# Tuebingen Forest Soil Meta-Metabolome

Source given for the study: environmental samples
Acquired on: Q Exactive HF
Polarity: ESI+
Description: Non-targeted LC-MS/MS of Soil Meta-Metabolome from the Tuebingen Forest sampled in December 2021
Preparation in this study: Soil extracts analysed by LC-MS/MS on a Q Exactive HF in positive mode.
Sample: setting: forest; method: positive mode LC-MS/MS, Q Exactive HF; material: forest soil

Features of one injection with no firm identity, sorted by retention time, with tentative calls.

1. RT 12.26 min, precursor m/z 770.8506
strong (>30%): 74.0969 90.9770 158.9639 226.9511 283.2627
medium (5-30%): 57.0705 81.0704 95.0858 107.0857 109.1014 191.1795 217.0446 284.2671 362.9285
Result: Low-mass fragments fit 109.1014 C8H13+, 107.0857 C8H11+, 95.0858 C7H11+.

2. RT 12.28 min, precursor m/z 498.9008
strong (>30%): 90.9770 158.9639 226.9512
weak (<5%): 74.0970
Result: Reads as salt cluster ion (C7H3O10F6Na6+).

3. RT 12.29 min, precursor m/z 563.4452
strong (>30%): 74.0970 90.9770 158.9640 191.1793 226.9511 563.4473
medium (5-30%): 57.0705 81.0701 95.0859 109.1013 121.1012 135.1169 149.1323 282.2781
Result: Low-mass fragments fit 149.1323 C11H17+, 109.1013 C8H13+, 95.0859 C7H11+, 81.0701 C6H9+.

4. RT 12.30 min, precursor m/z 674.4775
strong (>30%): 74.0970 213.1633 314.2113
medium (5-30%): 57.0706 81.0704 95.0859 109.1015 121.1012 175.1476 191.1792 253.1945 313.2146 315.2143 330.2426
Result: Low-mass fragments fit 109.1015 C8H13+, 95.0859 C7H11+, 81.0704 C6H9+.

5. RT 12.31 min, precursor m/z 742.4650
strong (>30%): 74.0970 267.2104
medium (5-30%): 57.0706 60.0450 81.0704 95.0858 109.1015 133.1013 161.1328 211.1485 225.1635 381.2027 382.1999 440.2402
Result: Low-mass fragments fit 161.1328 C12H17+, 109.1015 C8H13+, 95.0858 C7H11+, 81.0704 C6H9+.

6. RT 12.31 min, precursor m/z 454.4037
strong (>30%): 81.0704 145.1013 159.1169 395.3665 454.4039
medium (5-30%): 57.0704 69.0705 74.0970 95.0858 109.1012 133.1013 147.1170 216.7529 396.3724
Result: Low-mass fragments fit 109.1012 C8H13+, 95.0858 C7H11+.

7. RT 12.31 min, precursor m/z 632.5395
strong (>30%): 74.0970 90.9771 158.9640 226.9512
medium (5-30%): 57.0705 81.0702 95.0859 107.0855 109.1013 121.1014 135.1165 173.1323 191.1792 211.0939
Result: Low-mass fragments fit 109.1013 C8H13+, 107.0855 C8H11+, 95.0859 C7H11+, 81.0702 C6H9+.

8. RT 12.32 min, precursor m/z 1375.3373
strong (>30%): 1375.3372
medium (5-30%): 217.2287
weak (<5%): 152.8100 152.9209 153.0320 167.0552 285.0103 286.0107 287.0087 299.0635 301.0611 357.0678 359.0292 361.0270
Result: Not annotated.

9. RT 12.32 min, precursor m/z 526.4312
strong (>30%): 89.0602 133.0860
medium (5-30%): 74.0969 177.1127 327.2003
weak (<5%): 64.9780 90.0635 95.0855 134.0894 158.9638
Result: Ion formula probably C27H60NO8+. Class: Organooxygen compounds.
Ranked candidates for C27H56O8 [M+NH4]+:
- CCCCCCCCCCCCCOCCOCCOCCOCCOCCOCCOCCO 24%
- CC(C)CCCCCCCCCCOCCOCCOCCOCCOCCOCCOCCO 3%
- CCCCCCCCCCCC(C)OCCOCCOCCOCCOCCOCCOCCO (in silico) 3%
- other 70%

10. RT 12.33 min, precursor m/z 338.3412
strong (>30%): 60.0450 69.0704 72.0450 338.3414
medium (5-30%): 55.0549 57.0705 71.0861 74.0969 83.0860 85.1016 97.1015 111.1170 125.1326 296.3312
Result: Ion C22H44NO+, likely [M+H]+ of C22H43NO; structure open.
Ranked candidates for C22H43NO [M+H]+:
- N-[(E,7R,11R)-3,7,11,15-tetramethylhexadec-2-enyl]acetamide, CC(=O)NCC=C(C)CCCC(C)CCCC(C)CCCC(C)C 28%
- CCCCCCCCC=CCCCCCCCCCCNC(C)=O (in silico) 8%
- other 64%
Annotated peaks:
- 55.0549 C4H7+
- 57.0705 C4H9+
- 60.0450 C2H6NO+
- 69.0704 C5H9+
- 71.0861 C5H11+
- 72.0450 C3H6NO+
- 74.0969 C4H12N+
- 83.0860 C6H11+
- 85.1016 C6H13+
- 97.1015 C7H13+
- 111.1170 C8H15+
- 125.1326 C9H17+
- 296.3312 C20H42N+ loss of C2H2O
- 338.3414 precursor

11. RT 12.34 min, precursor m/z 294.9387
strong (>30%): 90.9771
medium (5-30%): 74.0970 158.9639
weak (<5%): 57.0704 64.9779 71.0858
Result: Reads as inorganic or metal-containing ion.

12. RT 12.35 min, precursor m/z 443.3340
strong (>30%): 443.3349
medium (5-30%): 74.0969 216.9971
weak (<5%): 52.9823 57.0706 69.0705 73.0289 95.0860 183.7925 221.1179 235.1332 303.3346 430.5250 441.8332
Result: Ion formula probably C23H48NaO6+. This scan alone may not settle the call.

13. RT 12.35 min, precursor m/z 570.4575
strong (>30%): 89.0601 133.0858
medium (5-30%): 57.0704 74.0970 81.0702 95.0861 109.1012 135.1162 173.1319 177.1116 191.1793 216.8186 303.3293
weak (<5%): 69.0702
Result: Ion formula probably C29H64NO9+. This scan alone may not settle the call.
Ranked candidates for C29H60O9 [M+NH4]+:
- CCCCCCCCCCCCCOCCOCCOCCOCCOCCOCCOCCOCCO 14%
- other 86%
Annotated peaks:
- 57.0704 C4H9+
- 69.0702 C5H9+
- 81.0702 C6H9+
- 89.0601 C4H9O2+
- 95.0861 C7H11+
- 109.1012 C8H13+
- 177.1116 C8H17O4+
- 191.1793 C14H23+

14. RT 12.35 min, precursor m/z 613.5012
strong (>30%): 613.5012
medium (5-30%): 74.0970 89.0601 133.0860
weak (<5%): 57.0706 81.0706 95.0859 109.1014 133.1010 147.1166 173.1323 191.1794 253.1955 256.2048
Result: Low-mass fragments fit 109.1014 C8H13+, 95.0859 C7H11+, 89.0601 C4H9O2+.

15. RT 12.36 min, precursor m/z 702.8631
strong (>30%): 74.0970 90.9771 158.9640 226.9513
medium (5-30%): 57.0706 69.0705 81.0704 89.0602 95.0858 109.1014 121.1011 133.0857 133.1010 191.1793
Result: Low-mass fragments fit 109.1014 C8H13+, 95.0858 C7H11+, 89.0602 C4H9O2+.

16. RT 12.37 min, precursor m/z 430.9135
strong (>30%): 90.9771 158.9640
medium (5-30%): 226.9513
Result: Reads as salt cluster ion (C6H6O12Na7+).

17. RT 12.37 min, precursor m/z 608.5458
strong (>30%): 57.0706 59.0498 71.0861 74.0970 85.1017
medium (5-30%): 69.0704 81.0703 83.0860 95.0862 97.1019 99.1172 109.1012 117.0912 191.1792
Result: Low-mass fragments fit 117.0912 C6H13O2+, 109.1012 C8H13+, 99.1172 C7H15+, 85.1017 C6H13+, 83.0860 C6H11+, 81.0703 C6H9+.

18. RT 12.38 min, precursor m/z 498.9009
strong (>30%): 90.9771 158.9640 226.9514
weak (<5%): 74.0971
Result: Reads as salt cluster ion (C7H3O10F6Na6+).

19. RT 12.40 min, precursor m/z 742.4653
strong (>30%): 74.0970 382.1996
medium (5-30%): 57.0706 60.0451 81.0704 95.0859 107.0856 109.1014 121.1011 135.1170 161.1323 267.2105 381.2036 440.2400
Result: Low-mass fragments fit 161.1323 C12H17+, 109.1014 C8H13+, 107.0856 C8H11+, 95.0859 C7H11+, 81.0704 C6H9+.

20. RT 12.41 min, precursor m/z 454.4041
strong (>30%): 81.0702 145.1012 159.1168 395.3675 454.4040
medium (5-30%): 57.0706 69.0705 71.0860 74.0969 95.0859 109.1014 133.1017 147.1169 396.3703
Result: Low-mass fragments fit 109.1014 C8H13+, 95.0859 C7H11+, 81.0702 C6H9+, 71.0860 C5H11+.

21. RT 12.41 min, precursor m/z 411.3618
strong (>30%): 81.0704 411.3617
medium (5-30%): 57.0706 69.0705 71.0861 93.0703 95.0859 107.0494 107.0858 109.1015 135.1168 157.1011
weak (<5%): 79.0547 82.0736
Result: Ion C29H47O+, likely [M+H]+ of C29H46O; structure open.
Ranked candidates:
- Stigmasta-3,5-dien-7-one, CCC(CCC(C)C1CCC2C3C(=O)C=C4C=CCCC4(C)C3CCC12C)C(C)C as [M+H]+ 32%
- CCC(CCC(C)C1CCC2C3C(=O)C=C4CC(O)CCC4(C)C3CCC12C)C(C)C as [M+H-H2O]+ 6%
- Stigmasta-4,6-dien-3-one, CCC(CCC(C)C1CCC2C3C=CC4=CC(=O)CCC4(C)C3CCC12C)C(C)C as [M+H]+ 4%
- other 58%
Annotated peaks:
- 57.0706 C4H9+
- 69.0705 C5H9+
- 71.0861 C5H11+
- 79.0547 C6H7+
- 81.0704 C6H9+
- 93.0703 C7H9+
- 95.0859 C7H11+
- 107.0494 C7H7O+
- 107.0858 C8H11+
- 109.1015 C8H13+
- 157.1011 C12H13+
- 411.3617 precursor

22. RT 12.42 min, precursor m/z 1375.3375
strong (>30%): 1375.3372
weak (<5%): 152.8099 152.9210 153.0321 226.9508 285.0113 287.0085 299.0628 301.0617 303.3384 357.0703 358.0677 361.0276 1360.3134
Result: Not annotated.

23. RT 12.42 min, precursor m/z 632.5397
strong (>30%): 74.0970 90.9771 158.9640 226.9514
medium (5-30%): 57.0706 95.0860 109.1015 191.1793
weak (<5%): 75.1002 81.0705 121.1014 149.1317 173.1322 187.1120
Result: Low-mass fragments fit 109.1015 C8H13+, 95.0860 C7H11+.

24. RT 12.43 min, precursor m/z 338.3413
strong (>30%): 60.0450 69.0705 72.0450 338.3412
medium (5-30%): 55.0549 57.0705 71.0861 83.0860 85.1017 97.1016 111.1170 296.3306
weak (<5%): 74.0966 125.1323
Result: Ion C22H44NO+, likely [M+H]+ of C22H43NO; structure open.
Ranked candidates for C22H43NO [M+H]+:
- N-[(E,7R,11R)-3,7,11,15-tetramethylhexadec-2-enyl]acetamide, CC(=O)NCC=C(C)CCCC(C)CCCC(C)CCCC(C)C 28%
- CCCCCCCCC=CCCCCCCCCCCNC(C)=O (in silico) 8%
- other 64%
Annotated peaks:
- 55.0549 C4H7+
- 57.0705 C4H9+
- 60.0450 C2H6NO+
- 69.0705 C5H9+
- 71.0861 C5H11+
- 72.0450 C3H6NO+
- 74.0966 C4H12N+
- 83.0860 C6H11+
- 85.1017 C6H13+
- 97.1016 C7H13+
- 111.1170 C8H15+
- 125.1323 C9H17+
- 296.3306 C20H42N+ loss of C2H2O
- 338.3412 precursor

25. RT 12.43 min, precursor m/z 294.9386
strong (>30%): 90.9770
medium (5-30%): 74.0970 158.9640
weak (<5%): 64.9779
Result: Reads as inorganic or metal-containing ion.

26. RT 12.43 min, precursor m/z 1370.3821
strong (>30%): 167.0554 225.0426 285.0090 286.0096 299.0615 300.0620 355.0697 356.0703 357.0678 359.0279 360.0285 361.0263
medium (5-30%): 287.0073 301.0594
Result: Reads as siloxane background ion.

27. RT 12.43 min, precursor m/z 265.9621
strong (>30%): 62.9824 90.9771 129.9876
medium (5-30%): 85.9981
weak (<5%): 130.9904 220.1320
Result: Reads as inorganic or metal-containing ion.

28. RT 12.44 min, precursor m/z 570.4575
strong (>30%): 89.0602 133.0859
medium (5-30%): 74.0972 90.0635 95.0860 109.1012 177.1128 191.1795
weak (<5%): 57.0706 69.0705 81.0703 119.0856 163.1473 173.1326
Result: Ion formula probably C29H64NO9+. Class: Organooxygen compounds.
Ranked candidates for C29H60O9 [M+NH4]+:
- CCCCCCCCCCCCCOCCOCCOCCOCCOCCOCCOCCOCCO 19%
- other 81%
Annotated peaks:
- 69.0705 C5H9+
- 89.0602 C4H9O2+
- 95.0860 C7H11+
- 109.1012 C8H13+
- 119.0856 C9H11+
- 163.1473 C12H19+
- 177.1128 C8H17O4+
- 191.1795 C14H23+

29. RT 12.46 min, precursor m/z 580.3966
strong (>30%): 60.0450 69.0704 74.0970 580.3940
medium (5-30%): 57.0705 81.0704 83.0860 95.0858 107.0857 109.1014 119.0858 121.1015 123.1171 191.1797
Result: Low-mass fragments fit 119.0858 C9H11+, 109.1014 C8H13+, 107.0857 C8H11+, 95.0858 C7H11+, 83.0860 C6H11+.
